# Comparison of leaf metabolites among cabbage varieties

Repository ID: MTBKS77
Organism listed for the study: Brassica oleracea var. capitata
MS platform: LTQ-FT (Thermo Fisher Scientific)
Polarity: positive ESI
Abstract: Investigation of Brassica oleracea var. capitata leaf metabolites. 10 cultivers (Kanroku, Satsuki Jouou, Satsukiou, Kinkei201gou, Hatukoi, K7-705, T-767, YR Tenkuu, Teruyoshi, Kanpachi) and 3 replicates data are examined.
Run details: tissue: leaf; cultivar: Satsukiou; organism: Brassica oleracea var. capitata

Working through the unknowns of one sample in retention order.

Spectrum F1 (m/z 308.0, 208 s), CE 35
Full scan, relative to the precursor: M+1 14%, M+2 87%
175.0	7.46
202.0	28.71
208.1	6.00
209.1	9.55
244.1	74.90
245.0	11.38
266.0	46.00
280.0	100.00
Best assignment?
Reads as inorganic or metal-containing ion. This scan alone may not settle the call. (p = 0.78)

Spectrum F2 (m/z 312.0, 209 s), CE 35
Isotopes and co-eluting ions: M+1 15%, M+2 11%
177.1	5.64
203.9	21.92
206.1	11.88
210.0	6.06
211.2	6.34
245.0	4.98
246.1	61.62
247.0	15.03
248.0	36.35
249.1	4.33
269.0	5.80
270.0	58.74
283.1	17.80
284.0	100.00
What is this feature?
Reads as inorganic or metal-containing ion. This scan alone may not settle the call. (p = 0.78)

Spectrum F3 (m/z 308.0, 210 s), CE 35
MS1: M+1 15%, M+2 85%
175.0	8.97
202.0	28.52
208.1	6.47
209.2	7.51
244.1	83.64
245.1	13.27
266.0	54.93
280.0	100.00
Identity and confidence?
Reads as inorganic or metal-containing ion. This scan alone may not settle the call. (p = 0.78)

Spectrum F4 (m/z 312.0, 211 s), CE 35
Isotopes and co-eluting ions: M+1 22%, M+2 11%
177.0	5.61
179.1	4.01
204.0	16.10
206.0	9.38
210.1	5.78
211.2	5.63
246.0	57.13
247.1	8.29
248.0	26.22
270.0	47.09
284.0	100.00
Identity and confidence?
Reads as metal adduct ion. This scan alone may not settle the call. (p = 0.69)

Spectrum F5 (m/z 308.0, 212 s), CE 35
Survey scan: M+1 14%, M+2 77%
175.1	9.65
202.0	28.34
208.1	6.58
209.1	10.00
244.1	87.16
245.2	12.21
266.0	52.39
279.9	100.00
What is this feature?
Reads as inorganic or metal-containing ion. This scan alone may not settle the call. (p = 0.78)

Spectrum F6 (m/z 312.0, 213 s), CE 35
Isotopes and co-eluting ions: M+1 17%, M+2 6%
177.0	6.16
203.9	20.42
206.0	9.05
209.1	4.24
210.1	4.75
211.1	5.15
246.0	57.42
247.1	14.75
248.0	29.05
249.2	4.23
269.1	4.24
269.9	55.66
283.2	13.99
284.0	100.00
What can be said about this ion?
Reads as inorganic or metal-containing ion. This scan alone may not settle the call. (p = 0.78)

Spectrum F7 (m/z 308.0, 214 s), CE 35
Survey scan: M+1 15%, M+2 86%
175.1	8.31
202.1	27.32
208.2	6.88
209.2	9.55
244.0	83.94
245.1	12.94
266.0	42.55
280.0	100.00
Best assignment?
Reads as inorganic or metal-containing ion. This scan alone may not settle the call. (p = 0.78)

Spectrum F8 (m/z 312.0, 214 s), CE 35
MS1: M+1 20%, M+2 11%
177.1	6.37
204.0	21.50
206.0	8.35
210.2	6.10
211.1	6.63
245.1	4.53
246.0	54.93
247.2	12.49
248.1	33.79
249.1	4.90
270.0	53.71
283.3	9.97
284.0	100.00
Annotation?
Reads as inorganic or metal-containing ion. This scan alone may not settle the call. (p = 0.78)
